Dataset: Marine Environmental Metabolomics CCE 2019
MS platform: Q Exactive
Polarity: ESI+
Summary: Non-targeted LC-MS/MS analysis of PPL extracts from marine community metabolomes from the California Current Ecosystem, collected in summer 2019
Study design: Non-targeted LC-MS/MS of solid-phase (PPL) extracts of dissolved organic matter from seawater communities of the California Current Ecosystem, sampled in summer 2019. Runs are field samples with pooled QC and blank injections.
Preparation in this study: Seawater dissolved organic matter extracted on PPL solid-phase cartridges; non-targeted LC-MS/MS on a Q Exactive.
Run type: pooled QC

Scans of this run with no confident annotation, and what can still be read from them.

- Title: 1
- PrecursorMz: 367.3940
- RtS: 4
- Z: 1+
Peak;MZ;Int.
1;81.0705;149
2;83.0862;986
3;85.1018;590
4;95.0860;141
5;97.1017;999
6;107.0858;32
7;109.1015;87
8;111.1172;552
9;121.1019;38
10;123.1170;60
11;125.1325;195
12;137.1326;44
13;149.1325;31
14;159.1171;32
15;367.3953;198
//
Ranked ion formulas (unconfirmed): C25H51O+, score 0.77. If right, neutral C25H50O, [M+H]+. If C25H51O+: main product ions: 137.1326 C10H17+, 125.1325 C9H17+, 123.1170 C9H15+, 111.1172 C8H15+, 109.1015 C8H13+, 97.1017 C7H13+, 95.0860 C7H11+, 85.1018 C6H13+, 83.0862 C6H11+, 81.0705 C6H9+.

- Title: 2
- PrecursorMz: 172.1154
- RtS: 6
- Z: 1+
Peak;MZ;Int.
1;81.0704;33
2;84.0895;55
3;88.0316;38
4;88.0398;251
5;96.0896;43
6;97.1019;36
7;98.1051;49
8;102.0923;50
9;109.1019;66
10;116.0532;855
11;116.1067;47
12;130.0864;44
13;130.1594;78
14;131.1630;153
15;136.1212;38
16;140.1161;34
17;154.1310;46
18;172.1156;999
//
Ion formula probably C9H18NS+. May be an in-source fragment.
Peak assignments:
  97.1019 C7H13+
  109.1019 C8H13+
  116.0532 C5H10NS+
  172.1156 C9H18NS+ precursor

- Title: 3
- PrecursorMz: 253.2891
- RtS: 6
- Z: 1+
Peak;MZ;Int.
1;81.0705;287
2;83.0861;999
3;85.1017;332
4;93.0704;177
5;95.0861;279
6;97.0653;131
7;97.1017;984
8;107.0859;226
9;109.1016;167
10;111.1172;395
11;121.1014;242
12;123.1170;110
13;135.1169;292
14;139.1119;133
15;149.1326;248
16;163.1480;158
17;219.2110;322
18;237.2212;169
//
Ion formula probably C18H37+.

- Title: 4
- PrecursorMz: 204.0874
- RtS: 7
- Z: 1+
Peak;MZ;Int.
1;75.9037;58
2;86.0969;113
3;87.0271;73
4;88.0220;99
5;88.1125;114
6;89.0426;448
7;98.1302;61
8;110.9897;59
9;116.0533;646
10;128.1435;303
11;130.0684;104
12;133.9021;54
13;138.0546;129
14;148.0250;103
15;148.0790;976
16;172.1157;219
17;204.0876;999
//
Composition C9H18NS2+; not identified further. This ion alone may not settle the call.
Peak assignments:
  86.0969 C5H12N+
  87.0271 C4H7S+
  88.0220 C3H6NS+
  88.1125 C5H14N+
  89.0426 C4H9S+
  116.0533 C5H10NS+
  128.1435 C8H18N+
  130.0684 C6H12NS+
  148.0250 C5H10NS2+
  172.1157 C9H18NS+
  204.0876 C9H18NS2+ precursor

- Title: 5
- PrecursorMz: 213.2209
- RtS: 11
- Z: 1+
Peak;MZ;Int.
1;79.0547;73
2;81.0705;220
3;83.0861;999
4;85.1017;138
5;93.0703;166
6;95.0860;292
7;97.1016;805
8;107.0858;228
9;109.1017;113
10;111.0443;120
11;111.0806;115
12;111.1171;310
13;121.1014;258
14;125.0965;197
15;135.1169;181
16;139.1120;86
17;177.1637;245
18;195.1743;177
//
C14H29O+; most likely C14H28O as [M+H]+. No structure assigned.
Peak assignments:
  81.0705 C6H9+
  83.0861 C6H11+
  85.1017 C6H13+
  95.0860 C7H11+
  97.1016 C7H13+
  109.1017 C8H13+
  111.1171 C8H15+

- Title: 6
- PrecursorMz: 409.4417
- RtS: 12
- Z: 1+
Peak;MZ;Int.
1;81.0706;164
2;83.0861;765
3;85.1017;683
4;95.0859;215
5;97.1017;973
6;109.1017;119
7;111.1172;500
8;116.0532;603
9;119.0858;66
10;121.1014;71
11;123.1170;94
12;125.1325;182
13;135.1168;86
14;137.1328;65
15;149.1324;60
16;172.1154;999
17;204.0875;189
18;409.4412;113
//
Composition C28H57O+; not identified further.
Peak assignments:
  81.0706 C6H9+
  83.0861 C6H11+
  85.1017 C6H13+
  95.0859 C7H11+
  97.1017 C7H13+
  109.1017 C8H13+
  111.1172 C8H15+
  123.1170 C9H15+
  125.1325 C9H17+
  137.1328 C10H17+
  409.4412 C28H57O+ precursor

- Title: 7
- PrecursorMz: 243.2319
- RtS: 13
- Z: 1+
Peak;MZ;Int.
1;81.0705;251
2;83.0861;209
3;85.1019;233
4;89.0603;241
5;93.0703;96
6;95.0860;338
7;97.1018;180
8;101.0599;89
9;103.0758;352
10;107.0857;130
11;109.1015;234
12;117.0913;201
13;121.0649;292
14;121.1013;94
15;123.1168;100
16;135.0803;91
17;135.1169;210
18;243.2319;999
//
A weak lead: FA 15:0, C15H30O2, [M+H]+.
Peak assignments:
  81.0705 C6H9+
  83.0861 C6H11+
  85.1019 C6H13+
  93.0703 C7H9+
  95.0860 C7H11+
  97.1018 C7H13+
  101.0599 C5H9O2+
  103.0758 C5H11O2+
  107.0857 C8H11+
  109.1015 C8H13+
  117.0913 C6H13O2+
  121.1013 C9H13+
  123.1168 C9H15+
  243.2319 C15H31O2+ precursor

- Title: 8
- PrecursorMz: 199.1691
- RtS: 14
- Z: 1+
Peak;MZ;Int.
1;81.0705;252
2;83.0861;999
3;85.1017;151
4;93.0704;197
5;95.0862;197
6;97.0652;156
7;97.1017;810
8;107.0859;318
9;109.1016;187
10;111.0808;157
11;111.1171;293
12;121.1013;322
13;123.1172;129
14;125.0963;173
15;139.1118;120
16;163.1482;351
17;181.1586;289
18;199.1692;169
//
[M+H]+ of C12H22O2; best candidate, uncertain: 5-Dodecanolide, CCCCCCCC1CCCC(=O)O1. Likely class: Lactones.
Ranked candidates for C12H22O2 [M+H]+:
  0.67 5-Dodecanolide, CCCCCCCC1CCCC(=O)O1
  0.05 gamma-Dodecalactone, CCCCCCCCC1CCC(=O)O1
  0.05 7-Hexyloxepan-2-one, CCCCCCC1CCCCC(=O)O1
  0.23 something else
Peak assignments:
  81.0705 C6H9+
  83.0861 C6H11+
  85.1017 C6H13+
  93.0704 C7H9+
  95.0862 C7H11+
  97.0652 C6H9O+
  97.1017 C7H13+
  107.0859 C8H11+
  109.1016 C8H13+
  111.0808 C7H11O+
  111.1171 C8H15+
  121.1013 C9H13+
  123.1172 C9H15+
  125.0963 C8H13O+
  139.1118 C9H15O+
  163.1482 C12H19+
  181.1586 C12H21O+
  199.1692 C12H23O2+ precursor

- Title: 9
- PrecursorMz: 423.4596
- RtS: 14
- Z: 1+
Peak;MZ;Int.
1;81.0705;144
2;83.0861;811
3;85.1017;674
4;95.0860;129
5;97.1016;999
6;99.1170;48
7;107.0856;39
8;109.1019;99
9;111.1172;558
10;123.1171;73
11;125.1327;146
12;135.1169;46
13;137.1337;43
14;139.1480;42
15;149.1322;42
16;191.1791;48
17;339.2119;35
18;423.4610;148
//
Small ions: 125.1327 C9H17+, 123.1171 C9H15+, 111.1172 C8H15+, 109.1019 C8H13+, 97.1016 C7H13+, 95.0860 C7H11+, 85.1017 C6H13+, 83.0861 C6H11+, 81.0705 C6H9+.

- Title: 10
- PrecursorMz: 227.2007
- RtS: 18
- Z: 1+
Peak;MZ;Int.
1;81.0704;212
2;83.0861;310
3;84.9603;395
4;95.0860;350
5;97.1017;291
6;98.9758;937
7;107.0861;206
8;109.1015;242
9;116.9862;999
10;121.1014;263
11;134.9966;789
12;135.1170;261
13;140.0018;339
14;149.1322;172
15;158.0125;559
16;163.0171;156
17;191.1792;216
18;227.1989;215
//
Composition C14H27O2+; not identified further. Some main peaks are unassigned, so the spectrum may be mixed.

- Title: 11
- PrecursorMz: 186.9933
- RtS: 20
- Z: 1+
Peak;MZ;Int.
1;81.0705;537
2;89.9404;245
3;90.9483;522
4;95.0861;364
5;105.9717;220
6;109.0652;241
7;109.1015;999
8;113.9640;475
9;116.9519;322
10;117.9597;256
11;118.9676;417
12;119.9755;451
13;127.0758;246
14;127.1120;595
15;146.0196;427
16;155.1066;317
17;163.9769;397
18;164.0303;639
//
Unknown.

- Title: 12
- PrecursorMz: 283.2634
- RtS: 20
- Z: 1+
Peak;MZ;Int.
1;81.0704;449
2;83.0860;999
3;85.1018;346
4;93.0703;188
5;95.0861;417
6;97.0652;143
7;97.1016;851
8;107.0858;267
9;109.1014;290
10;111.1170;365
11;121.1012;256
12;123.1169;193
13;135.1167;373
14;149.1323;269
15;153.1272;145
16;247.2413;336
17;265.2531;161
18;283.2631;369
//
C18H35O2+; most likely C18H34O2 as [M+H]+. No structure assigned. Likely class: Fatty Acyls.
Peak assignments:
  81.0704 C6H9+
  83.0860 C6H11+
  85.1018 C6H13+
  93.0703 C7H9+
  95.0861 C7H11+
  97.0652 C6H9O+
  97.1016 C7H13+
  107.0858 C8H11+
  109.1014 C8H13+
  111.1170 C8H15+
  121.1012 C9H13+
  123.1169 C9H15+
  135.1167 C10H15+
  149.1323 C11H17+
  153.1272 C10H17O+
  265.2531 C18H33O+
  283.2631 C18H35O2+ precursor

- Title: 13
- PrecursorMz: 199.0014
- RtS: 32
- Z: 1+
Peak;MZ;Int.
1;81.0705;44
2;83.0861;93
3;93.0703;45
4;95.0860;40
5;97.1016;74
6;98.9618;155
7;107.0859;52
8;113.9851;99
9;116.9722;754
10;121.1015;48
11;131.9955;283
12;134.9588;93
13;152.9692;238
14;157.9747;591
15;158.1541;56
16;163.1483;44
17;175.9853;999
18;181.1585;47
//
Reads as inorganic or metal-containing ion.

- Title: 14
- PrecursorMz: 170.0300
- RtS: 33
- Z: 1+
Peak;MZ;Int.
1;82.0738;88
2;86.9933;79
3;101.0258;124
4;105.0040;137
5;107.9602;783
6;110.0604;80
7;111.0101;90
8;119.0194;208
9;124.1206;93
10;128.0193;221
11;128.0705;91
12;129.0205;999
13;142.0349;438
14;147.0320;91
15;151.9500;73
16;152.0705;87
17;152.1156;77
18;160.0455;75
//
Mass differences fit CO to 142.0349, C2H2O to 128.0193.

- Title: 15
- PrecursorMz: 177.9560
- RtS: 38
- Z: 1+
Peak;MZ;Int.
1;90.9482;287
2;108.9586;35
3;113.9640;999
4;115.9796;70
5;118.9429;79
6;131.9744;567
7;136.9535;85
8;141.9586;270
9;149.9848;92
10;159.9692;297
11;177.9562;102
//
Reads as inorganic or metal-containing ion.
